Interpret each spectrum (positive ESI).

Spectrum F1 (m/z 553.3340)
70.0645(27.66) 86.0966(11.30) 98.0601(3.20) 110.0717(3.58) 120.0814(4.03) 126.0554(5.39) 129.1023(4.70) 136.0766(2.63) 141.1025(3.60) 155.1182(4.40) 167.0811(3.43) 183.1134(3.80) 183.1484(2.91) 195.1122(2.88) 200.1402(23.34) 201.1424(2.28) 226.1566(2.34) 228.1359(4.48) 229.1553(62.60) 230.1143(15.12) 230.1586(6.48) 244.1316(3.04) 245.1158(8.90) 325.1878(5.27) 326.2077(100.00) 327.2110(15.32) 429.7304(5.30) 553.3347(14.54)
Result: Tentatively CCC(C)C(NC(=O)C(N)CC(N)=O)C(=O)N1CCCC1C(=O)N1CCCC1C(=O)NC(CC(C)C)C(=O)O or a related isomer (C26H44N6O7, [M+H]+). Class: Polypeptides. Retention 4.4 min.
Peak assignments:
70.0645: C4H8N+
86.0966: C5H12N+
120.0814: C8H10N+
126.0554: C6H8NO2+
129.1023: C6H13N2O+
155.1182: C8H15N2O+
229.1553: C11H21N2O3+
326.2077: C16H28N3O4+
553.3347: C26H45N6O7+ (precursor)
Ranked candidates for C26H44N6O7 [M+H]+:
CCC(C)C(NC(=O)C(N)CC(N)=O)C(=O)N1CCCC1C(=O)N1CCCC1C(=O)NC(CC(C)C)C(=O)O 30%
CCC(C)C(NC(=O)C1CCCN1C(=O)C1CCCN1C(=O)C(NC(=O)C(N)CC(N)=O)C(C)CC)C(=O)O (in silico) 10%
not listed 60%

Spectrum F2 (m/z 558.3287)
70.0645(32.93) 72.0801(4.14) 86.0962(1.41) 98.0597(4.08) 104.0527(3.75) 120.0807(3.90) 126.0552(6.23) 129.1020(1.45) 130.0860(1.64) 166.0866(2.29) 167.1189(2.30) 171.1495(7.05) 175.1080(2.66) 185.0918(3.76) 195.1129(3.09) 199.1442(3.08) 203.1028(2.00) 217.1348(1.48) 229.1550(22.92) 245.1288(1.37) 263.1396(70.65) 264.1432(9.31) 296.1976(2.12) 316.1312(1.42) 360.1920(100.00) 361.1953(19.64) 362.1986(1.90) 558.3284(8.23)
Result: Likely CC(C)C(N)C(=O)NC(C(=O)N1CCCC1C(=O)N1CCCC1C(=O)NC(Cc1ccccc1)C(=O)O)C(C)C or a close isomer (C29H43N5O6, [M+H]+). Class: Polypeptides. Retention 4.4 min.
Peak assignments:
70.0645: C4H8N+
72.0801: C4H10N+
98.0597: C5H8NO+
126.0552: C6H8NO2+
171.1495: C9H19N2O+
229.1550: C11H21N2O3+
263.1396: C14H19N2O3+
360.1920: C19H26N3O4+
558.3284: C29H44N5O6+ (precursor)
Ranked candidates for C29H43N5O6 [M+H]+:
CC(C)C(N)C(=O)NC(C(=O)N1CCCC1C(=O)N1CCCC1C(=O)NC(Cc1ccccc1)C(=O)O)C(C)C 78%
not listed 22%

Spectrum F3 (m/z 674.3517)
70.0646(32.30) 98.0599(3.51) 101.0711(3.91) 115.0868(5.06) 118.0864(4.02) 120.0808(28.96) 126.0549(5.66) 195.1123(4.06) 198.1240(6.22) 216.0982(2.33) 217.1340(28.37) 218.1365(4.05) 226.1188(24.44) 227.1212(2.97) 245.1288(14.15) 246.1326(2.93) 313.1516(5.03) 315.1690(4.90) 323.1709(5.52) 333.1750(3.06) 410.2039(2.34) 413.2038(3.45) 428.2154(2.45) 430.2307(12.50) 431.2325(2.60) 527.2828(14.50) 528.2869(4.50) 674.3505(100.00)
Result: Likely CC(C)C(NC(=O)C(CO)NC(=O)C(CCC(N)=O)NC(=O)C1CCCN1C(=O)C1CCCN1C(=O)C(N)Cc1ccccc1)C(=O)O or a close isomer (C32H47N7O9, [M+H]+). Class: Polypeptides. Retention 4.4 min.
Peak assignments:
70.0646: C4H8N+
98.0599: C5H8NO+
101.0711: C4H9N2O+
115.0868: C5H11N2O+
118.0864: C5H12NO2+
120.0808: C8H10N+
126.0549: C6H8NO2+
195.1123: C10H15N2O2+
198.1240: C9H16N3O2+
217.1340: C13H17N2O+
226.1188: C10H16N3O3+
245.1288: C14H17N2O2+
410.2039: C18H28N5O6+
527.2828: C23H39N6O8+
674.3505: C32H48N7O9+ (precursor)
Ranked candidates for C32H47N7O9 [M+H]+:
CC(C)C(NC(=O)C(CO)NC(=O)C(CCC(N)=O)NC(=O)C1CCCN1C(=O)C1CCCN1C(=O)C(N)Cc1ccccc1)C(=O)O 77%
not listed 23%

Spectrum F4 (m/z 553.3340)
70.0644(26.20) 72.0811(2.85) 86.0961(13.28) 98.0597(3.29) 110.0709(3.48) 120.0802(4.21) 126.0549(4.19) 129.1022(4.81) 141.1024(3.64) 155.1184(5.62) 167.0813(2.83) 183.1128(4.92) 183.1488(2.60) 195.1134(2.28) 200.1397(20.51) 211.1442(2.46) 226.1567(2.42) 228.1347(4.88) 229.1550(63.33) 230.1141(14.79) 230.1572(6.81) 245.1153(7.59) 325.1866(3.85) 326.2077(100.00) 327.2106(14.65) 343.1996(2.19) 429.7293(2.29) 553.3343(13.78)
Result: Tentatively CCC(C)C(NC(=O)C(N)CC(N)=O)C(=O)N1CCCC1C(=O)N1CCCC1C(=O)NC(CC(C)C)C(=O)O or a related isomer (C26H44N6O7, [M+H]+). Class: Polypeptides. Retention 4.4 min.
Peak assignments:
70.0644: C4H8N+
86.0961: C5H12N+
120.0802: C8H10N+
126.0549: C6H8NO2+
129.1022: C6H13N2O+
155.1184: C8H15N2O+
183.1128: C9H15N2O2+
200.1397: C9H18N3O2+
228.1347: C10H18N3O3+
229.1550: C11H21N2O3+
230.1141: C9H16N3O4+
326.2077: C16H28N3O4+
553.3343: C26H45N6O7+ (precursor)
Ranked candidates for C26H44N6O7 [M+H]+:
CCC(C)C(NC(=O)C(N)CC(N)=O)C(=O)N1CCCC1C(=O)N1CCCC1C(=O)NC(CC(C)C)C(=O)O 30%
CCC(C)C(NC(=O)C1CCCN1C(=O)C1CCCN1C(=O)C(NC(=O)C(N)CC(N)=O)C(C)CC)C(=O)O (in silico) 10%
not listed 60%

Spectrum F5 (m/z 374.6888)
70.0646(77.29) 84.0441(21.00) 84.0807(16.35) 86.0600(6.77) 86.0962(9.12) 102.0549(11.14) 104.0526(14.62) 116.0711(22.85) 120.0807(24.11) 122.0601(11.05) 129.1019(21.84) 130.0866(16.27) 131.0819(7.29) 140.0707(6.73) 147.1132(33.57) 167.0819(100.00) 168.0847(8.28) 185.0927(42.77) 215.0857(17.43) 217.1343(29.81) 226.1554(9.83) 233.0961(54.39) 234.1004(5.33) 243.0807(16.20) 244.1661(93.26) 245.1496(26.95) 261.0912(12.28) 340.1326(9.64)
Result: By mass alone: 167.0819 C8H11N2O2+, 147.1132 C6H15N2O2+, 140.0707 C7H10NO2+, 131.0819 C5H11N2O2+, 130.0866 C6H12NO2+, 129.1019 C6H13N2O+, 122.0601 C7H8NO+, 120.0807 C8H10N+, 116.0711 C5H10NO2+, 102.0549 C4H8NO2+, 86.0962 C5H12N+, 86.0600 C4H8NO+, 84.0807 C5H10N+, 84.0441 C4H6NO+, 70.0646 C4H8N+. Possible markers: 120.0807 (phenylalanine immonium), 84.0807 (lysine or pipecolate immonium), 84.0441 (glutamate or glutamine fragment). Retention 4.4 min.

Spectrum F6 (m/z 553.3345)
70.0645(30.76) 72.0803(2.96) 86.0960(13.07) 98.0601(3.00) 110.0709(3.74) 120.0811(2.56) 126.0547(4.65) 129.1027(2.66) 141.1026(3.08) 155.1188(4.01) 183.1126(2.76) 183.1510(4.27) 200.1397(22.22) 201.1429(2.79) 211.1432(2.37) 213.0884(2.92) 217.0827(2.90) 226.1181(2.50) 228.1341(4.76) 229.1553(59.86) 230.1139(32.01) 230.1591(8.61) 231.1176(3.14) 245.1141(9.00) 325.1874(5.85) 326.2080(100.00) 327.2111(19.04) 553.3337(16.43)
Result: Tentatively CCC(C)C(NC(=O)C(N)CC(N)=O)C(=O)N1CCCC1C(=O)N1CCCC1C(=O)NC(CC(C)C)C(=O)O or a related isomer (C26H44N6O7, [M+H]+). Retention 4.4 min.
Peak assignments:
70.0645: C4H8N+
86.0960: C5H12N+
126.0547: C6H8NO2+
200.1397: C9H18N3O2+
228.1341: C10H18N3O3+
229.1553: C11H21N2O3+
230.1139: C9H16N3O4+
245.1141: C11H13N6O+
325.1874: C15H25N4O4+
326.2080: C16H28N3O4+
553.3337: C26H45N6O7+ (precursor)
Ranked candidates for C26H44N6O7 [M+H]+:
CCC(C)C(NC(=O)C(N)CC(N)=O)C(=O)N1CCCC1C(=O)N1CCCC1C(=O)NC(CC(C)C)C(=O)O 9%
CCC(C)C(NC(=O)C1CCCN1C(=O)C1CCCN1C(=O)C(NC(=O)C(N)CC(N)=O)C(C)CC)C(=O)O (in silico) 4%
not listed 87%

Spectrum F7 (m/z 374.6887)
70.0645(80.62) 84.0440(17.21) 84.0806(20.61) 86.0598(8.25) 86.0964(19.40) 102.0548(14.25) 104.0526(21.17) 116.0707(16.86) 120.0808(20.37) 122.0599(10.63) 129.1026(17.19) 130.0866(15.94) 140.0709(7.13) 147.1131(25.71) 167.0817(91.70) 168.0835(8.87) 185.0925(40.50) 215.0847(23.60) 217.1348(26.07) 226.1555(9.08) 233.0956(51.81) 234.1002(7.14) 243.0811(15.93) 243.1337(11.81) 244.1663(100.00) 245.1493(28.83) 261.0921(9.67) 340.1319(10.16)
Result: By mass alone: 167.0817 C8H11N2O2+, 147.1131 C6H15N2O2+, 140.0709 C7H10NO2+, 130.0866 C6H12NO2+, 129.1026 C6H13N2O+, 122.0599 C7H8NO+, 120.0808 C8H10N+, 116.0707 C5H10NO2+, 102.0548 C4H8NO2+, 86.0964 C5H12N+, 86.0598 C4H8NO+, 84.0806 C5H10N+, 84.0440 C4H6NO+, 70.0645 C4H8N+. Possible markers: 120.0808 (phenylalanine immonium), 86.0964 (leucine or isoleucine immonium), 84.0806 (lysine or pipecolate immonium). Retention 4.4 min.

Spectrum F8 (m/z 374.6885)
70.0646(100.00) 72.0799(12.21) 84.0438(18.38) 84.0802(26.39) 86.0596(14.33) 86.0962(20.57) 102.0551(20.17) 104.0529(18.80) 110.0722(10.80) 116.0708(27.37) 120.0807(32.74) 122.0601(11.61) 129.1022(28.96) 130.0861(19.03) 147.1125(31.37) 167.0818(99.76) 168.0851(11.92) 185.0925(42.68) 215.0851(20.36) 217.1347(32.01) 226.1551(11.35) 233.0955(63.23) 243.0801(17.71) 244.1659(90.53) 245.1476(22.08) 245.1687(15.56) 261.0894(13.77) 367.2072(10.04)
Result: By mass alone: 167.0818 C8H11N2O2+, 147.1125 C6H15N2O2+, 130.0861 C6H12NO2+, 129.1022 C6H13N2O+, 122.0601 C7H8NO+, 120.0807 C8H10N+, 116.0708 C5H10NO2+, 102.0551 C4H8NO2+, 86.0962 C5H12N+, 86.0596 C4H8NO+, 84.0802 C5H10N+, 84.0438 C4H6NO+, 70.0646 C4H8N+. Possible markers: 120.0807 (phenylalanine immonium), 86.0962 (leucine or isoleucine immonium), 84.0802 (lysine or pipecolate immonium). Retention 4.5 min.

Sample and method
Organism: Burkholderia
Acquired on: impact
Preparation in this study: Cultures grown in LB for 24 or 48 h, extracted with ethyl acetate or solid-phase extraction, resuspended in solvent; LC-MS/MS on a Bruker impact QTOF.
Time: 24 h
Extract: solid-phase extraction
Medium: LB
Strain: Burkholderia dolosa AU0645
Project: Burkholderia trimethoprim LB
